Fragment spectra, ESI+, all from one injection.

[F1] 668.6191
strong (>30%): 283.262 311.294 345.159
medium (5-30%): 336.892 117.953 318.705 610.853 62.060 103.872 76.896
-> Composition C41H82NO5+; not identified further. Elutes at 13.3 min.

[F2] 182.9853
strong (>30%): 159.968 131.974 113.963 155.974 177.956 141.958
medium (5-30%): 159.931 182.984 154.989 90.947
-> Reads as inorganic or metal-containing ion. Estimated probability 0.80. Elutes at 14.0 min.

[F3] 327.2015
strong (>30%): 89.059 [C4H9O2+] 133.085 [C6H13O3+] 98.984
medium (5-30%): 174.991 177.111 [C8H17O4+] 116.994 107.070 [C4H11O3+]
weak (<5%): 295.096
-> [M+H]+ of C14H30O8; best candidate, uncertain: heptaethylene glycol, OCCOCCOCCOCCOCCOCCOCCO. Estimated probability 0.56. Elutes at 14.1 min.
Structure candidates for C14H30O8 [M+H]+, most likely first: heptaethylene glycol, OCCOCCOCCOCCOCCOCCOCCO 0.56; something else 0.44

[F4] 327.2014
strong (>30%): 98.984 89.059 [C4H9O2+] 133.085 [C6H13O3+]
medium (5-30%): 174.991 177.112 [C8H17O4+] 116.994 327.204 107.070 [C4H11O3+]
weak (<5%): 295.095
-> Composition C14H31O8+; not identified further. Likely class: Organooxygen compounds. Estimated probability 1.00. Elutes at 14.3 min.

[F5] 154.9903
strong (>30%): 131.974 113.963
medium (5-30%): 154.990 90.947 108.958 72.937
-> Reads as inorganic or metal-containing ion. Estimated probability 0.80. Elutes at 14.0 min.

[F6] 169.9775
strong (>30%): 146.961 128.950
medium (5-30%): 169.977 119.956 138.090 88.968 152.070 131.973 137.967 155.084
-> Reads as inorganic or metal-containing ion. A better scan would help confirm this. Estimated probability 0.78. Elutes at 14.0 min.

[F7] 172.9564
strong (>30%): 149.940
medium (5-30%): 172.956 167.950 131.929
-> Reads as inorganic or metal-containing ion. Estimated probability 0.80. Elutes at 14.1 min.

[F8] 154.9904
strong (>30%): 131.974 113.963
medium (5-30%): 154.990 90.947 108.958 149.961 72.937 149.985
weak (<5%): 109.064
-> Reads as inorganic or metal-containing ion. Estimated probability 0.80. Elutes at 14.3 min.

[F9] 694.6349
strong (>30%): 311.293 [C20H39O2+] 309.278 [C20H37O2+]
medium (5-30%): 312.297 310.281
-> Ion formula probably C43H84NO5+. Elutes at 13.7 min.

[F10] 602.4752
strong (>30%): 602.474 [precursor]
medium (5-30%): 348.249 [C19H35NNaO3+] 362.264 [C20H37NNaO3+]
weak (<5%): 363.270 545.845 513.312 326.899 164.009 292.219 176.072
-> Ion formula probably C35H65NNaO5+. Estimated probability 0.55. Elutes at 13.8 min.
Structure candidates for C35H65NO5 [M+Na]+, most likely first: COC(=O)CNC(=O)CC(CCCCCCCCCCCC(C)C)OC(=O)CCC=CCCCCCCCC(C)C 0.15; something else 0.85

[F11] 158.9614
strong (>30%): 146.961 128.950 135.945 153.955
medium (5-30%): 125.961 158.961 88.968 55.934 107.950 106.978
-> Reads as inorganic or metal-containing ion. Estimated probability 0.80. Elutes at 14.2 min.

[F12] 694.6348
strong (>30%): 311.293 [C20H39O2+] 309.278 [C20H37O2+] 312.296
medium (5-30%): 310.281
-> Ion formula probably C43H84NO5+. Estimated probability 0.59. Elutes at 13.4 min.
Structure candidates for C43H84NO5 [M]+, most likely first: CCCCCCCCC=CCCCCCCCC(=O)OCC[N+](C)(CCO)CCOC(=O)CCCCCCCCCCCCCCCCC 0.48; something else 0.52

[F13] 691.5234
strong (>30%): 450.300 451.303 [C26H43O6+] 449.296 [C23H42N2NaO5+] 675.516
medium (5-30%): 311.294 [C20H39O2+] 309.277 [C20H37O2+] 674.512 691.519 [precursor] 452.306 432.289
-> Ion C38H72N2NaO7+, likely [M+Na]+ of C38H72N2O7; structure open. A better scan would help confirm this. Estimated probability 0.86. Elutes at 13.3 min.
Structure candidates for C38H72N2O7 [M+Na]+, most likely first: CC(C)CCCCCCCCCCCC(=O)OC(CCCCCCCCCCCC(C)C)CC(=O)NCCC(=O)NC(CO)C(=O)O 0.08; COC(=O)C(CO)NC(=O)CNC(=O)CC(CCCCCCCCCCCC(C)C)OC(=O)CCCCCCCCCCCC(C)C (in silico) 0.08; CC(C)CCCCCCCCCCCC(=O)OC(CCCCCCCCCCCC(C)C)CC(=O)NCC(=O)NC(C(=O)O)C(C)O 0.03; something else 0.81

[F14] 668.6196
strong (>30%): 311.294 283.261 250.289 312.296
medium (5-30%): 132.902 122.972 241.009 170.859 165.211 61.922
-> Ion formula probably C41H82NO5+. Elutes at 13.4 min.

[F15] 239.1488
strong (>30%): 89.059 [C4H9O2+] 133.085 [C6H13O3+] 239.146 [precursor]
medium (5-30%): 179.105 207.100 177.111 [C8H17O4+] 221.152 151.096 [C6H15O4+] 165.090 221.115
-> Ion C10H23O6+, likely [M+H]+ of C10H22O6; structure open. A better scan would help confirm this. Estimated probability 0.89. Elutes at 14.5 min.
Structure candidates for C10H22O6 [M+H]+, most likely first: pentaethylene glycol, OCCOCCOCCOCCOCCO 0.28; something else 0.72

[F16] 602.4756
strong (>30%): 602.473 [precursor]
medium (5-30%): 348.249 [C19H35NNaO3+] 362.265 [C20H37NNaO3+] 349.253 363.269
-> Tentatively COC(=O)CNC(=O)CC(CCCCCCCCCCCC(C)C)OC(=O)CCC=CCCCCCCCC(C)C or a related isomer (C35H65NO5, [M+Na]+). Estimated probability 0.51. Elutes at 13.7 min.
Structure candidates for C35H65NO5 [M+Na]+, most likely first: 2-[9-[(Z)-hexadec-9-enoyl]oxyheptadecanoylamino]acetic acid, CCCCCCC=CCCCCCCCC(=O)OC(CCCCCCCC)CCCCCCCC(=O)NCC(=O)O 0.18; COC(=O)CNC(=O)CC(CCCCCCCCCCCC(C)C)OC(=O)CCC=CCCCCCCCC(C)C 0.07; CC(C)CCCCCCCCC=CCCC(=O)OC(CCCCCCCCCCCC(C)C)CC(=O)NCC(=O)O (in silico) 0.04; something else 0.71

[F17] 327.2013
strong (>30%): 98.984 89.059 [C4H9O2+] 133.085 [C6H13O3+]
medium (5-30%): 174.991 177.112 [C8H17O4+] 116.994 107.070 [C4H11O3+] 327.197 [precursor]
weak (<5%): 295.094 130.086
-> Composition C14H31O8+; not identified further. Likely class: Organooxygen compounds. Estimated probability 1.00. Elutes at 14.3 min.

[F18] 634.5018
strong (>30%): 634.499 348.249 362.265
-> Formula candidates: C36H69NNaO6+, score 0.09. Elutes at 13.4 min.

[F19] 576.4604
strong (>30%): 576.458 [precursor]
medium (5-30%): 348.250 [C19H35NNaO3+] 334.234 [C18H33NNaO3+]
weak (<5%): 121.100 [C9H13+] 81.069 [C6H9+] 97.101 [C7H13+] 95.085 [C7H11+] 83.085 [C6H11+] 135.117 362.266
-> Likely NAGly 15:0/16:0, CCCCCCCCCCCCCCC(=O)OC(CCCCCCCC)CCCCCCC(=O)NCC(=O)O or a close isomer (C33H63NO5, [M+Na]+). A better scan would help confirm this. Estimated probability 0.82. Elutes at 13.4 min.
Structure candidates for C33H63NO5 [M+Na]+, most likely first: Topostin B-553, CCCCCCCCCCCCCC(CC(=O)NCC(=O)O)OC(=O)CCCCCCCCCCCC(C)C 0.26; NAGly 15:0/16:0, CCCCCCCCCCCCCCC(=O)OC(CCCCCCCC)CCCCCCC(=O)NCC(=O)O 0.24; CC(C)CCCCCCCCCCCC(=O)OC(CCCCCCCCCCC(C)C)CC(=O)NCC(=O)O 0.07; CC(C)CCCCCCCCCCCC(CC(=O)NCC(=O)O)OC(=O)CCCCCCCCCCC(C)C 0.05; something else 0.38

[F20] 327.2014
strong (>30%): 89.059 [C4H9O2+] 133.085 [C6H13O3+] 98.984
medium (5-30%): 177.111 [C8H17O4+] 174.991 107.070 [C4H11O3+]
weak (<5%): 130.086 116.994
-> Likely heptaethylene glycol, OCCOCCOCCOCCOCCOCCOCCO or a close isomer (C14H30O8, [M+H]+). Estimated probability 0.81. Elutes at 14.1 min.
Structure candidates for C14H30O8 [M+H]+, most likely first: heptaethylene glycol, OCCOCCOCCOCCOCCOCCOCCO 0.47; something else 0.53

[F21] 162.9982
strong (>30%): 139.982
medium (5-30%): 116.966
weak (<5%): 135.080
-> Reads as inorganic or metal-containing ion. Estimated probability 0.80. Elutes at 14.2 min.

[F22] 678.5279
strong (>30%): 678.525 [precursor] 392.276 [C21H39NNaO4+]
medium (5-30%): 393.279
weak (<5%): 309.279
-> Ion C38H73NNaO7+, likely [M+Na]+ of C38H73NO7; structure open. Estimated probability 0.77. Elutes at 13.5 min.

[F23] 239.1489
strong (>30%): 89.059 [C4H9O2+] 133.085 [C6H13O3+] 239.145 [precursor]
medium (5-30%): 179.106 207.100 107.069 [C4H11O3+] 161.095 151.096 [C6H15O4+] 177.111 [C8H17O4+] 195.121 [C8H19O5+]
-> Likely pentaethylene glycol, OCCOCCOCCOCCOCCO or a close isomer (C10H22O6, [M+H]+). Estimated probability 0.77. Elutes at 14.1 min.
Structure candidates for C10H22O6 [M+H]+, most likely first: pentaethylene glycol, OCCOCCOCCOCCOCCO 0.42; something else 0.58

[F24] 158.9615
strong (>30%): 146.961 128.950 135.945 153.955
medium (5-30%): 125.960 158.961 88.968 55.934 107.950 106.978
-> Reads as inorganic or metal-containing ion. Estimated probability 0.80. Elutes at 14.2 min.

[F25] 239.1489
strong (>30%): 89.059 [C4H9O2+] 133.085 [C6H13O3+] 239.146 [precursor]
medium (5-30%): 179.106 207.099 221.115 165.091 151.095 [C6H15O4+] 107.069 [C4H11O3+] 221.152
-> Tentatively pentaethylene glycol, OCCOCCOCCOCCOCCO or a related isomer (C10H22O6, [M+H]+). A better scan would help confirm this. Estimated probability 0.59. Elutes at 14.4 min.
Structure candidates for C10H22O6 [M+H]+, most likely first: pentaethylene glycol, OCCOCCOCCOCCOCCO 0.38; something else 0.62

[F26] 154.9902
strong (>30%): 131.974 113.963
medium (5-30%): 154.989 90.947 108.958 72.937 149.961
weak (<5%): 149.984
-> Reads as inorganic or metal-containing ion. Estimated probability 0.80. Elutes at 14.2 min.

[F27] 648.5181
strong (>30%): 648.516 [precursor] 362.265 [C20H37NNaO3+]
medium (5-30%): 363.269 376.281 [C21H39NNaO3+] 351.249 [C19H36NaO4+]
weak (<5%): 352.253
-> Ion C37H71NNaO6+, likely [M+Na]+ of C37H71NO6; structure open. This ion alone may not settle the call. Estimated probability 0.78. Elutes at 13.8 min.

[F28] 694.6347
strong (>30%): 311.293 [C20H39O2+] 309.278 [C20H37O2+]
medium (5-30%): 312.296 310.281
-> Ion formula probably C43H84NO5+. Estimated probability 0.59. Elutes at 13.6 min.
Structure candidates for C43H84NO5 [M]+, most likely first: CCCCCCCCC=CCCCCCCCC(=O)OCC[N+](C)(CCO)CCOC(=O)CCCCCCCCCCCCCCCCC 0.48; something else 0.52

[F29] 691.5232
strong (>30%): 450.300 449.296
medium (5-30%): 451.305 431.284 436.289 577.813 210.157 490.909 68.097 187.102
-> Composition C38H72N2NaO7+; not identified further. This ion alone may not settle the call. Elutes at 13.5 min.

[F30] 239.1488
strong (>30%): 89.059 [C4H9O2+] 133.085 [C6H13O3+] 239.146 [precursor]
medium (5-30%): 179.106 207.100 151.096 [C6H15O4+] 107.070 [C4H11O3+] 165.091 221.153 177.112 [C8H17O4+]
-> Tentatively pentaethylene glycol, OCCOCCOCCOCCOCCO or a related isomer (C10H22O6, [M+H]+). A better scan would help confirm this. Estimated probability 0.59. Elutes at 14.3 min.
Structure candidates for C10H22O6 [M+H]+, most likely first: pentaethylene glycol, OCCOCCOCCOCCOCCO 0.38; something else 0.62

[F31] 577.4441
strong (>30%): 577.440 [precursor] 433.326 [C25H46NaO4+] 365.264 [C20H38NaO4+]
medium (5-30%): 434.330 405.295 [C23H42NaO4+]
weak (<5%): 366.267 337.233 [C18H34NaO4+] 405.222 393.297 [C24H41O4+]
-> Ion C33H62NaO6+, likely [M+Na]+ of C33H62O6; structure open. Estimated probability 0.75. Elutes at 13.8 min.

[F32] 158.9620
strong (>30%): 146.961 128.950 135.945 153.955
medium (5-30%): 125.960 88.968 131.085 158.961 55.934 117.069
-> Reads as inorganic or metal-containing ion. Estimated probability 0.80. Elutes at 14.4 min.

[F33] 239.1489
strong (>30%): 89.059 [C4H9O2+ from *CCOCCO] 133.085 [C6H13O3+ from *CCOCCOCCO] 239.146 [precursor]
medium (5-30%): 179.106 207.100 177.111 [C8H17O4+ from *CCOCCOCCOCCO] 107.069 [C4H11O3+ from *OCCOCCO] 151.096 [C6H15O4+ from *OCCOCCOCCO] 233.892 130.085
-> [M+H]+ of C10H22O6, probably pentaethylene glycol, OCCOCCOCCOCCOCCO. A better scan would help confirm this. Estimated probability 0.74. Elutes at 14.1 min.
Structure candidates for C10H22O6 [M+H]+, most likely first: pentaethylene glycol, OCCOCCOCCOCCOCCO 0.74; something else 0.26

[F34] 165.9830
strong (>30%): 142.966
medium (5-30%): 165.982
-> Reads as inorganic or metal-containing ion. Estimated probability 0.80. Elutes at 14.0 min.

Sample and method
Source given for the study: environmental samples
Mass spectrometer: LTQ Orbitrap Elite
Latitude and longitude as deposited: 32.55 N, 117.08 W
Site: Tijuana River
Setting: river water (Tijuana River)
Extract: PPL solid-phase extraction
Method: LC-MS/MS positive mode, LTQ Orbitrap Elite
Material: seawater or river water
Dataset: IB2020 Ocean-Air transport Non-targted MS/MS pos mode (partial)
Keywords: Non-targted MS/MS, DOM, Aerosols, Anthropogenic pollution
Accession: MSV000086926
